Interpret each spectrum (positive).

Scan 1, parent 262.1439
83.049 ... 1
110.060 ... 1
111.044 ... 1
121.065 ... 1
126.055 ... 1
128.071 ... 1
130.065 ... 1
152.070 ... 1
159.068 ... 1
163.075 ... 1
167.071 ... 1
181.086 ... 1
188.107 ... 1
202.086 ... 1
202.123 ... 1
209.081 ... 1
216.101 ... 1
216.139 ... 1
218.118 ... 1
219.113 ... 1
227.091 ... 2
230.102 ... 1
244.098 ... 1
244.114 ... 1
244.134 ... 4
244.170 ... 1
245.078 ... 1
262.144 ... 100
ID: Tentative composition C15H20NO3+. RT 2.1 min.
Assigned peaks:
  m/z 262.144 C15H20NO3+ precursor
  m/z 244.134 C15H18NO2+ (H2O lost)
  m/z 218.118 C13H16NO2+ (C2H4O lost)
  m/z 216.139 C14H18NO+ (CH2O2 lost)
  m/z 202.123 C13H16NO+ (C2H4O2 lost)
  m/z 202.086 C12H12NO2+ (C3H8O lost)
  m/z 188.107 C12H14NO+ (C3H6O2 lost)
  m/z 181.086 C10H13O3+ (C5H7N lost)
  m/z 167.071 C9H11O3+ (C6H9N lost)
  m/z 163.075 C10H11O2+ (C5H9NO lost)
  m/z 159.068 C10H9NO+•
  m/z 152.070 C8H10NO2+
  m/z 130.065 C9H8N+
  m/z 128.071 C6H10NO2+
  m/z 126.055 C6H8NO2+
  m/z 121.065 C8H9O+
  m/z 111.044 C6H7O2+
  m/z 110.060 C6H8NO+
  m/z 83.049 C5H7O+

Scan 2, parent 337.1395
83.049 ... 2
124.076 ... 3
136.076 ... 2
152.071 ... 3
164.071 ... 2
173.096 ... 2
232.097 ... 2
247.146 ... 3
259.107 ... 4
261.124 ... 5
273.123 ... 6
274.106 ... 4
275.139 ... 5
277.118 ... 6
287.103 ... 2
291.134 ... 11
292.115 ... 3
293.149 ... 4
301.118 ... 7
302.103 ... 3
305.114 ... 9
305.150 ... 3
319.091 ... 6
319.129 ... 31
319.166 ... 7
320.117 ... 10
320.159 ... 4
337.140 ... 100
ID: C16H21N2O6+; most likely C16H20N2O6 as [M+H]+. No structure assigned. RT 2.3 min.
Assigned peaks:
  m/z 337.140 C16H21N2O6+ precursor
  m/z 319.129 C16H19N2O5+ (H2O lost)
  m/z 305.114 C15H17N2O5+ (CH4O lost)
  m/z 302.103 C16H16NO5+ (H2O + NH3 lost)
  m/z 301.118 C16H17N2O4+ (2 H2O lost)
  m/z 293.149 C15H21N2O4+ (CO2 lost)
  m/z 291.134 C15H19N2O4+ (CH2O2 lost)
  m/z 287.103 C15H15N2O4+ (CH6O2 lost)
  m/z 277.118 C14H17N2O4+ (C2H4O2 lost)
  m/z 275.139 C15H19N2O3+ (CH2O3 lost)
  m/z 273.123 C15H17N2O3+ (CH2O2 + H2O lost)
  m/z 261.124 C14H17N2O3+ (C2H4O3 lost)
  m/z 259.107 C14H15N2O3+ (C2H6O3 lost)
  m/z 232.097 C13H14NO3+
  m/z 173.096 C12H13O+
  m/z 164.071 C9H10NO2+
  m/z 152.071 C8H10NO2+
  m/z 136.076 C8H10NO+
  m/z 124.076 C7H10NO+
  m/z 83.049 C5H7O+

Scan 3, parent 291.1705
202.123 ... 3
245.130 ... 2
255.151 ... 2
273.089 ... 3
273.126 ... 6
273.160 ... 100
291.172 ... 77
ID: [M+H]+ of C16H22N2O3; a weak lead is Procaterol, CCC(NC(C)C)C(O)c1ccc(O)c2nc(O)ccc12 or something close to it. RT 2.0 min.
Candidates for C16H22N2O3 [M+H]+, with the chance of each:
  Procaterol, CCC(NC(C)C)C(O)c1ccc(O)c2nc(O)ccc12 (0.39)
  CC1CC23NC4CCN2C(=O)CCC32C(CC(=O)C42)C1O (in silico) (0.03)
  something else (0.58)
Assigned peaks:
  m/z 291.172 C16H23N2O3+ precursor
  m/z 273.160 C16H21N2O2+ (H2O lost)

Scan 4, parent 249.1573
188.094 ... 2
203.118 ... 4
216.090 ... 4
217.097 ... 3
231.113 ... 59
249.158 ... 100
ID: Composition C12H22N2NaO2+; not identified further. This ion alone may not settle the call. RT 2.7 min.

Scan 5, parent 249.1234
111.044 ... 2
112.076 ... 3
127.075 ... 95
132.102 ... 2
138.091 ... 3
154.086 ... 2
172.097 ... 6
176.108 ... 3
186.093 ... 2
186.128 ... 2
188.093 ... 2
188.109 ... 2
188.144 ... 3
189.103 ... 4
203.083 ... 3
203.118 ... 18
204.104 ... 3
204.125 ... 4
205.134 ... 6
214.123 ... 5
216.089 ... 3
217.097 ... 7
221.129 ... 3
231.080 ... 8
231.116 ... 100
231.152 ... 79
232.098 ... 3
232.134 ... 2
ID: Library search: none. No formula scored well. Precursor loses CH2O2 to 203.118. By mass alone: 127.075 C7H11O2+. RT 2.2 min.

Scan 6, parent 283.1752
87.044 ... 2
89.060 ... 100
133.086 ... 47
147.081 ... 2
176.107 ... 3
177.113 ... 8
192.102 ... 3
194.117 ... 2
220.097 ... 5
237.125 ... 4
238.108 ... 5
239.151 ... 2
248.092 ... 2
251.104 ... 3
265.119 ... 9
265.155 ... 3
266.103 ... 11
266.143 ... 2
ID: Likely Hexaethylene glycol, OCCOCCOCCOCCOCCOCCO (C12H26O7, [M+H]+). Class: Organooxygen compounds. RT 2.6 min.
Candidates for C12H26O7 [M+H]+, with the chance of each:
  Hexaethylene glycol, OCCOCCOCCOCCOCCOCCO (0.83)
  something else (0.17)
Assigned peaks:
  m/z 177.113 C8H17O4+
  m/z 133.086 C6H13O3+
  m/z 89.060 C4H9O2+

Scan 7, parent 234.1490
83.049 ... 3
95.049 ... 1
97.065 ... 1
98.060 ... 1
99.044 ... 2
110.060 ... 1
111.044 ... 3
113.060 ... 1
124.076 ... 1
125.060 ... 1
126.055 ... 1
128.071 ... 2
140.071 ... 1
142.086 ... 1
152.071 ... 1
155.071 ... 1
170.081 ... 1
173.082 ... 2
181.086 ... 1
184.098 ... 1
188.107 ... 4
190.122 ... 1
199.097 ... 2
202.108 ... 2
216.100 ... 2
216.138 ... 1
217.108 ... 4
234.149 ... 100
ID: Composition C14H20NO2+; not identified further. RT 2.1 min.
Assigned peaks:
  m/z 234.149 C14H20NO2+ precursor
  m/z 216.138 C14H18NO+ (H2O lost)
  m/z 190.122 C12H16NO+ (C2H4O lost)
  m/z 188.107 C12H14NO+ (C2H6O lost)
  m/z 152.071 C8H10NO2+ (C6H10 lost)
  m/z 142.086 C7H12NO2+ (C7H8 lost)
  m/z 140.071 C7H10NO2+ (C7H10 lost)
  m/z 128.071 C6H10NO2+
  m/z 126.055 C6H8NO2+
  m/z 125.060 C7H9O2+
  m/z 124.076 C7H10NO+
  m/z 113.060 C6H9O2+
  m/z 111.044 C6H7O2+
  m/z 110.060 C6H8NO+
  m/z 99.044 C5H7O2+
  m/z 98.060 C5H8NO+
  m/z 97.065 C6H9O+
  m/z 95.049 C6H7O+
  m/z 83.049 C5H7O+

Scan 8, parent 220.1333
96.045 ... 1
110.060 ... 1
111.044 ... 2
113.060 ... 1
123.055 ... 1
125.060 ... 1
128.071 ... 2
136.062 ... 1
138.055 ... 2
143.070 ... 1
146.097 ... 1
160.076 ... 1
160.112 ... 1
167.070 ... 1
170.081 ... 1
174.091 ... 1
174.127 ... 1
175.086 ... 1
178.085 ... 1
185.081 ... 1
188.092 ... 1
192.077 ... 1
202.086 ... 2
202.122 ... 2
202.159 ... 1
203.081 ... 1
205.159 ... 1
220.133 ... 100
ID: Tentative composition C13H18NO2+. RT 2.1 min.
Assigned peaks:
  m/z 220.133 C13H18NO2+ precursor
  m/z 202.122 C13H16NO+ (H2O lost)
  m/z 174.127 C12H16N+ (CH2O2 lost)
  m/z 174.091 C11H12NO+ (C2H6O lost)
  m/z 160.112 C11H14N+ (C2H4O2 lost)
  m/z 160.076 C10H10NO+ (C3H8O lost)
  m/z 146.097 C10H12N+ (C3H6O2 lost)
  m/z 138.055 C7H8NO2+ (C6H10 lost)
  m/z 128.071 C6H10NO2+ (C7H8 lost)
  m/z 125.060 C7H9O2+ (C6H9N lost)
  m/z 113.060 C6H9O2+
  m/z 111.044 C6H7O2+
  m/z 110.060 C6H8NO+
  m/z 96.045 C5H6NO+

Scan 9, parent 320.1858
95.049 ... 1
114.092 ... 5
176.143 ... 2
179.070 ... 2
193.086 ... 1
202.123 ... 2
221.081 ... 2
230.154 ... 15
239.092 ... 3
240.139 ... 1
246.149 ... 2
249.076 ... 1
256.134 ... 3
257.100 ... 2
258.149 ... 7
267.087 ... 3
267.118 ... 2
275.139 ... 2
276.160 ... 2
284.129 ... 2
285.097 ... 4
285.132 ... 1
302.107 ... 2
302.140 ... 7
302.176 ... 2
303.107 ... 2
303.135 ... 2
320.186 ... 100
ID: Tentative composition C18H26NO4+. RT 2.5 min.
Assigned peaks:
  m/z 320.186 C18H26NO4+ precursor
  m/z 302.176 C18H24NO3+ (H2O lost)
  m/z 276.160 C16H22NO3+ (C2H4O lost)
  m/z 258.149 C16H20NO2+ (C2H6O2 lost)
  m/z 256.134 C16H18NO2+ (C2H8O2 lost)
  m/z 246.149 C15H20NO2+ (C3H6O2 lost)
  m/z 240.139 C16H18NO+ (C2H8O3 lost)
  m/z 230.154 C15H20NO+ (C3H6O3 lost)
  m/z 221.081 C12H13O4+ (C6H13N lost)
  m/z 202.123 C13H16NO+
  m/z 193.086 C11H13O3+
  m/z 179.070 C10H11O3+
  m/z 176.143 C12H18N+
  m/z 114.092 C6H12NO+
  m/z 95.049 C6H7O+

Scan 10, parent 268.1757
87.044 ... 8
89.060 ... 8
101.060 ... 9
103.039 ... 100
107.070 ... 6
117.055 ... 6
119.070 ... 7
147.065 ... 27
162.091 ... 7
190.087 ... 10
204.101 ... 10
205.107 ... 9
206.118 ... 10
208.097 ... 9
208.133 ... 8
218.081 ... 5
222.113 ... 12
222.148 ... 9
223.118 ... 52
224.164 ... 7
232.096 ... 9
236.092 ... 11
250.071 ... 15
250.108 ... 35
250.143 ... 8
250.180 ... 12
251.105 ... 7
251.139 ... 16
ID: C11H26NO6+; most likely C11H22O6 as [M+NH4]+. No structure assigned. RT 2.6 min.
Assigned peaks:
  m/z 223.118 C9H19O6+ (C2H7N lost)
  m/z 205.107 C9H17O5+ (C2H9NO lost)
  m/z 147.065 C6H11O4+
  m/z 119.070 C5H11O3+
  m/z 117.055 C5H9O3+
  m/z 107.070 C4H11O3+
  m/z 103.039 C4H7O3+
  m/z 101.060 C5H9O2+
  m/z 89.060 C4H9O2+
  m/z 87.044 C4H7O2+

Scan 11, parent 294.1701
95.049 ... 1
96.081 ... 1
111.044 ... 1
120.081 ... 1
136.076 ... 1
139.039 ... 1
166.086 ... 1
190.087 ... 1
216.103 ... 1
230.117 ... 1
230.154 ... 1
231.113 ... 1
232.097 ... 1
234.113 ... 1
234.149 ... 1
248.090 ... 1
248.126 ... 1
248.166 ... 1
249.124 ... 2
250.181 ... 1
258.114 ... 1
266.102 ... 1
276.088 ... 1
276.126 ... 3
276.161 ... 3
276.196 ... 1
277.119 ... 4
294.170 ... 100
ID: Tentative composition C16H24NO4+. RT 2.3 min.

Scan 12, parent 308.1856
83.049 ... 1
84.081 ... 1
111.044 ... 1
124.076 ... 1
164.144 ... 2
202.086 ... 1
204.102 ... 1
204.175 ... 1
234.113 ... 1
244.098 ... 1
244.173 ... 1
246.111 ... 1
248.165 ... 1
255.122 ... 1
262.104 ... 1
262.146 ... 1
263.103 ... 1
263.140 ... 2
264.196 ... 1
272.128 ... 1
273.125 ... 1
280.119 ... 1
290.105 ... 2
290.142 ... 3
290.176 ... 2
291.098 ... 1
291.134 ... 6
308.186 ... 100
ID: Tentative composition C17H26NO4+. This scan alone may not settle the call. RT 2.3 min.

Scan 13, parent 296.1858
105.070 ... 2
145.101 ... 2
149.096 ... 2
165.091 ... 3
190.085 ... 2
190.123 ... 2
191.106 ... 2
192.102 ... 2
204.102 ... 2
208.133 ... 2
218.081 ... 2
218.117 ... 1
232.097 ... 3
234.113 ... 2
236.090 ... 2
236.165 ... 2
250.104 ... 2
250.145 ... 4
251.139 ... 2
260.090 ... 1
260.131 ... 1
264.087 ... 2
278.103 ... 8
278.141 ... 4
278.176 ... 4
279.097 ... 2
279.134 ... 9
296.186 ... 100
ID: Tentative composition C16H26NO4+. This scan alone may not settle the call. RT 2.6 min.

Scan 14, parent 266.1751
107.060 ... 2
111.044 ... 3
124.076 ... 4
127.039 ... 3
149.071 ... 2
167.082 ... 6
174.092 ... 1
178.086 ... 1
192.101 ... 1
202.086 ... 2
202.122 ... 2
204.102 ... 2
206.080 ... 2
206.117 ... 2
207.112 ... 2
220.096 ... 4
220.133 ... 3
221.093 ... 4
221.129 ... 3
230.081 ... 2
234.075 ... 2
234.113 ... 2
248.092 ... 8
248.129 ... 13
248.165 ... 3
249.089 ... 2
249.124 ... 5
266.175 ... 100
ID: Composition C15H24NO3+; not identified further. This scan alone may not settle the call. RT 2.3 min.

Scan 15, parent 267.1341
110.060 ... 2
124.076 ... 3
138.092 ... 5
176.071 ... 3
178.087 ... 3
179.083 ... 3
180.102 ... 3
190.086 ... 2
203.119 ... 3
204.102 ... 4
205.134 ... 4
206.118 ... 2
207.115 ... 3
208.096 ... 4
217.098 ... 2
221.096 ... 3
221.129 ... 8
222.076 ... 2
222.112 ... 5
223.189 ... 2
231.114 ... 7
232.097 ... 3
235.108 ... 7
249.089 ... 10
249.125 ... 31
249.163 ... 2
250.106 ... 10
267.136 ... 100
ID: Composition C13H19N2O4+; not identified further. RT 2.2 min.

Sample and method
Source given for the study: Ocean Environmental Samples
Instrument: Q Exactive
Method: Q Exactive
Data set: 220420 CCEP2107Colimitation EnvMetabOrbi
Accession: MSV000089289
